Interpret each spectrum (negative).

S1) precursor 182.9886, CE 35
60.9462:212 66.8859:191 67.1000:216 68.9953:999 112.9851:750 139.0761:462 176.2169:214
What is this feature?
The ion is C3HF6O2-. A better scan would help confirm this. Estimated probability 0.97. The spectrum may be mixed. Eluted at 462 s.
Peaks: m/z 68.9953 CF3-; m/z 112.9851 C2F3O2- (CHF3 lost)

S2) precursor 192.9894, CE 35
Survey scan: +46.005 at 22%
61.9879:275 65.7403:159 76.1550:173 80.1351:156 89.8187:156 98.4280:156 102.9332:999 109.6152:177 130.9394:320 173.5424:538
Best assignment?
Likely inorganic or metal-containing ion. A better scan would help confirm this. Estimated probability 0.78. Eluted at 465 s.

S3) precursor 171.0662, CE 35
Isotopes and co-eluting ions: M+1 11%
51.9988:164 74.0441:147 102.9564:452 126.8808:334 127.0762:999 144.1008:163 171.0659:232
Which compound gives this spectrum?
Likely formula C8H12O4 ([M-H]-, ion C8H11O4-). Some main peaks are unassigned, so the spectrum may be mixed. Eluted at 476 s.

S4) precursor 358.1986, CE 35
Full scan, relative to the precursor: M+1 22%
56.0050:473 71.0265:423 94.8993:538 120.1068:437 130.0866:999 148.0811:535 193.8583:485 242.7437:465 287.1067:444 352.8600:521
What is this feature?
The ion is C16H28N3O6-. A better scan would help confirm this. Some main peaks are unassigned, so the spectrum may be mixed. Eluted at 460 s.

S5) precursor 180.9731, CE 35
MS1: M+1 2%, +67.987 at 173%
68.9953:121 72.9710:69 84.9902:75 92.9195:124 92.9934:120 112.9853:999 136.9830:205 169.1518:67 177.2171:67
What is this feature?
[M-H+HCOONa]- of C2HF3O2, probably Trifluoroacetic acid, O=C(O)C(F)(F)F. Likely class: Carboxylic acids and derivatives. Another ion of the same compound would help confirm this. Estimated probability 0.76. Eluted at 487 s.
Peaks: m/z 68.9953 CF3-; m/z 84.9902 CF3O- (C2HNaO3 lost); m/z 112.9853 C2F3O2- (CHNaO2 lost); m/z 136.9830 C2HF3NaO2- (CO2 lost)

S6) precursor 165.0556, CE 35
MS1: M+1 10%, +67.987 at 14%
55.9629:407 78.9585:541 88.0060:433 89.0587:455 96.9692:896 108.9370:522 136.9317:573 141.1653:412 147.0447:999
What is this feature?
The ion is C9H9O3-. Some main peaks are unassigned, so the spectrum may be mixed. Eluted at 454 s.

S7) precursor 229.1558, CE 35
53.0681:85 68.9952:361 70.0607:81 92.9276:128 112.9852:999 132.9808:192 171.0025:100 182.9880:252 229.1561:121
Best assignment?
Tentative composition C11H21N2O3-. Possibly formed in the source. Some main peaks are unassigned, so the spectrum may be mixed. The spectrum may be mixed. Eluted at 461 s.

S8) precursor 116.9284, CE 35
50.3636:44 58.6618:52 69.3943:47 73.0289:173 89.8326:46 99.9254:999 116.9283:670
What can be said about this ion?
Likely inorganic or metal-containing ion. A better scan would help confirm this. Estimated probability 0.78. Eluted at 460 s.

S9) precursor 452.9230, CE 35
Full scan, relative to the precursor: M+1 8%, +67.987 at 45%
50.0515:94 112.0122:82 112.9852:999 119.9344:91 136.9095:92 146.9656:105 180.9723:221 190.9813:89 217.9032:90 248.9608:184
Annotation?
Likely inorganic or metal-containing ion. Estimated probability 0.80. Eluted at 445 s.

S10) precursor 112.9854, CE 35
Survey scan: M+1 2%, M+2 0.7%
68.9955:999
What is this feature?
[M-H]- of C2HF3O2, probably Trifluoroacetic acid, O=C(O)C(F)(F)F. Likely class: Carboxylic acids and derivatives. Estimated probability 0.81. Eluted at 457 s.
Peaks: m/z 68.9955 CF3- (CO2 lost)
Ranked candidates for C2HF3O2 [M-H]-: Trifluoroacetic acid, O=C(O)C(F)(F)F: 0.81; other: 0.19

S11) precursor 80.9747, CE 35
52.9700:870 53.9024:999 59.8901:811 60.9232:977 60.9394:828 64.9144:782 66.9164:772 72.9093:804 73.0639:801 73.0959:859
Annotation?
Likely inorganic or metal-containing ion. Estimated probability 0.65. Eluted at 482 s.

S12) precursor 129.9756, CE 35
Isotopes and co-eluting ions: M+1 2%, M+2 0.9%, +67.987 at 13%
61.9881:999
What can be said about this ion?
Likely inorganic or metal-containing ion. A better scan would help confirm this. Estimated probability 0.78. Eluted at 450 s.

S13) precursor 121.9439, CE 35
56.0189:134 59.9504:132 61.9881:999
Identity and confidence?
Likely inorganic or metal-containing ion. A better scan would help confirm this. Estimated probability 0.78. The spectrum may be mixed. Eluted at 488 s.

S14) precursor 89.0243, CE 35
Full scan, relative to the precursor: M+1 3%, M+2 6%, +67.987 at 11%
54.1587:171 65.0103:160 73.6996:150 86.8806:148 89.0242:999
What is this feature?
Tentative composition C3H5O3-. Possibly formed in the source. Eluted at 457 s.

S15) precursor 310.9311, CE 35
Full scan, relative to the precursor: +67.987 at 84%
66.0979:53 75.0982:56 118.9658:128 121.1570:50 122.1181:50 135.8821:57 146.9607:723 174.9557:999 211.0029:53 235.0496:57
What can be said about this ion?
Likely inorganic or metal-containing ion. Estimated probability 0.80. Eluted at 460 s.

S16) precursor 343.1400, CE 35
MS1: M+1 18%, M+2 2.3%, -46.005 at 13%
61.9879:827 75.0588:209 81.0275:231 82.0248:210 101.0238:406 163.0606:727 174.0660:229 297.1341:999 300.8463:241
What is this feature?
Tentative composition C16H23O8-. A better scan would help confirm this. Estimated probability 0.83. Eluted at 489 s.
Peaks: m/z 101.0238 C4H5O3-; m/z 163.0606 C6H11O5-; m/z 297.1341 C15H21O6- (CH2O2 lost)

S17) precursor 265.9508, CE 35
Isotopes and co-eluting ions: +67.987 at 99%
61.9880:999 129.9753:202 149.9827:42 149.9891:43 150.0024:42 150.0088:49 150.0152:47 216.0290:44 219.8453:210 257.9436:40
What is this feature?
Probably not a sample metabolite as such: salt cluster ion, C3H3NO9Na3-. Estimated probability 0.97. Eluted at 472 s.

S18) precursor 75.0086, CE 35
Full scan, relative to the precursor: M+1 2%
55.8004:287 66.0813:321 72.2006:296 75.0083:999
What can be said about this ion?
The ion is C2H3O3-. Possibly formed in the source. Eluted at 469 s.

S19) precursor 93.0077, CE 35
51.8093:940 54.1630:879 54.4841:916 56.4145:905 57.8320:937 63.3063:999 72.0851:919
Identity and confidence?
Likely inorganic or metal-containing ion. A better scan would help confirm this. Estimated probability 0.78. Eluted at 454 s.

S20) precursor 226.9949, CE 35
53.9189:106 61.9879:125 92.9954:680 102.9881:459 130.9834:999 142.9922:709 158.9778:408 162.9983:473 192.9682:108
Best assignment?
The ion is C5H2F7O2-. Some main peaks are unassigned, so the spectrum may be mixed. The spectrum may be mixed. Eluted at 477 s.

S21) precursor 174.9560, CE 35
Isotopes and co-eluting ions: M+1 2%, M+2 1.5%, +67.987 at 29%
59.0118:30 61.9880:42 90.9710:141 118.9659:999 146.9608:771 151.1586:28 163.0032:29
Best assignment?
Probably not a sample metabolite as such: calcium adduct ion, CaC3H3O6-. Estimated probability 0.89. Eluted at 490 s.

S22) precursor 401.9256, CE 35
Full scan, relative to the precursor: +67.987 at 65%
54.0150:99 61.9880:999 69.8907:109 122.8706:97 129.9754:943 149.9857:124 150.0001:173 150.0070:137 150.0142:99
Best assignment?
Probably not a sample metabolite as such: salt cluster ion, C5H5NO13Na5-. Estimated probability 0.97. Eluted at 456 s.

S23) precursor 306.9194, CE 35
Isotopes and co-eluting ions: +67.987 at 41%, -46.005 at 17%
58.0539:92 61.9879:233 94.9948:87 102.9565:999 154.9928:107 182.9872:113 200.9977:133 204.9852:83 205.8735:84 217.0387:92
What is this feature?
Likely inorganic or metal-containing ion. Estimated probability 0.80. Eluted at 488 s.

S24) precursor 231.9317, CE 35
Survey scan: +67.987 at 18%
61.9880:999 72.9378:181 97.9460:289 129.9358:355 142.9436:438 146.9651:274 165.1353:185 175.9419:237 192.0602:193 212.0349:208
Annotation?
Likely inorganic or metal-containing ion. Estimated probability 0.80. Eluted at 488 s.

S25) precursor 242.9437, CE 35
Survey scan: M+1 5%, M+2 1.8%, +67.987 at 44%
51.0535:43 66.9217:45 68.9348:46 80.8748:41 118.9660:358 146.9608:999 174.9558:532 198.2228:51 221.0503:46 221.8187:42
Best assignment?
Likely inorganic or metal-containing ion. A better scan would help confirm this. Estimated probability 0.78. Eluted at 455 s.

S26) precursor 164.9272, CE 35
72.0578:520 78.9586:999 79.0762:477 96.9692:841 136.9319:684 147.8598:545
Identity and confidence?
Likely inorganic or metal-containing ion. Estimated probability 0.80. The spectrum may be mixed. Eluted at 461 s.

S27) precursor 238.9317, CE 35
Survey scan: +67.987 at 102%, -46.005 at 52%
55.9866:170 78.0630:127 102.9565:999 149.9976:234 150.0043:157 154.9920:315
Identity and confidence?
Probably not a sample metabolite as such: salt cluster ion, C3H3O6ClNa3-. A better scan would help confirm this. Estimated probability 0.93. Eluted at 486 s.

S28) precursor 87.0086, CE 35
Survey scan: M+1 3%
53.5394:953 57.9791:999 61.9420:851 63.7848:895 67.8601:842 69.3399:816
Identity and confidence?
The ion is C3H3O3-. Possibly formed in the source. Some main peaks are unassigned, so the spectrum may be mixed. Eluted at 450 s.

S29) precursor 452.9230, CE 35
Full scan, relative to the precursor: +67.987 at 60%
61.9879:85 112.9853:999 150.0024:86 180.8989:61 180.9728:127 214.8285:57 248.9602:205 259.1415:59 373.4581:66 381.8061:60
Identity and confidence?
Likely inorganic or metal-containing ion. Estimated probability 0.80. Eluted at 485 s.

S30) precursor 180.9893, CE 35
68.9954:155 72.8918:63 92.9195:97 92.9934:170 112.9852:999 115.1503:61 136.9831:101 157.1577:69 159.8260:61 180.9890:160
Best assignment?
Likely inorganic or metal-containing ion. Estimated probability 0.80. The spectrum may be mixed. Eluted at 479 s.

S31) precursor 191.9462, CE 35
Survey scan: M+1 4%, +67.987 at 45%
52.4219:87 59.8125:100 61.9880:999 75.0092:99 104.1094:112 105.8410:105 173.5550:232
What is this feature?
Likely inorganic or metal-containing ion. A better scan would help confirm this. Estimated probability 0.78. Eluted at 452 s.

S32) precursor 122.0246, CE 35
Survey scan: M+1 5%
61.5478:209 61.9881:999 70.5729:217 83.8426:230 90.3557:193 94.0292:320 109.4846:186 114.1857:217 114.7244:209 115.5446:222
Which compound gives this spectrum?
Tentative composition C6H4NO2-. Some main peaks are unassigned, so the spectrum may be mixed. Eluted at 452 s.

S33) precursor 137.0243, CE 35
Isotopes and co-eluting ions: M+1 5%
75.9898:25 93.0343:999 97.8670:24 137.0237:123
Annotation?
Likely formula C7H6O3 ([M-H]-, ion C7H5O3-). Estimated probability 0.80. Eluted at 491 s.
Peaks: m/z 93.0343 C6H5O- (CO2 lost); m/z 137.0237 precursor
Ranked candidates for C7H6O3 [M-H]-: Salicylic acid, O=C(O)c1ccccc1O: 0.34; other: 0.66

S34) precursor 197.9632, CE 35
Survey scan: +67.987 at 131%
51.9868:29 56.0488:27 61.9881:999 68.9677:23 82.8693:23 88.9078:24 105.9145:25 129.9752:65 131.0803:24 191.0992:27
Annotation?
Probably not a sample metabolite as such: salt cluster ion, C2H2NO7Na2-. Estimated probability 0.97. Eluted at 479 s.

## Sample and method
Source: Vibrio cholerae
Acquired on: Thermo Fusion Orbitrap
Material: bacterial cells
Strain: N16961 background
Method: rp neg
Run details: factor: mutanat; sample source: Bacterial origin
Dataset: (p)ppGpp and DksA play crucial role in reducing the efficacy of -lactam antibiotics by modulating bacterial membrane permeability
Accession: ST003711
